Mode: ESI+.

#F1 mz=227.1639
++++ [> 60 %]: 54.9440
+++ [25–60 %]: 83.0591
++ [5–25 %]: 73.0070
Ion formula C13H23O3+; adduct and structure open. A better scan would help confirm this. Much of the strong signal is not assigned to this ion. RT = 3498 s

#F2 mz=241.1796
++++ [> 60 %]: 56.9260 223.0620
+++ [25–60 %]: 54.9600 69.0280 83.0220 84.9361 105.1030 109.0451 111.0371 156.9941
Not annotated. RT = 3499 s

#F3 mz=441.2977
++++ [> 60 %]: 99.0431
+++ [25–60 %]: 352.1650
[M+Na]+ of C26H42O4; best candidate, uncertain: Maxacalcitol, C=C1C(=CC=C2CCCC3(C)C2CCC3C(C)OCCC(C)(C)O)CC(O)CC1O. RT = 3499 s.
Candidates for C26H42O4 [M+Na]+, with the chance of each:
  Maxacalcitol, C=C1C(=CC=C2CCCC3(C)C2CCC3C(C)OCCC(C)(C)O)CC(O)CC1O, p=0.54
  none of these, p=0.46
Peak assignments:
  m/z 99.0431 C5H7O2+

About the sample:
Organism: Homo sapiens
Acquired on: Orbitrap Eclipse
Material: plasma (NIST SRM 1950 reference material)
Method: MS/MS in quadrupole linear ion trap
Dataset: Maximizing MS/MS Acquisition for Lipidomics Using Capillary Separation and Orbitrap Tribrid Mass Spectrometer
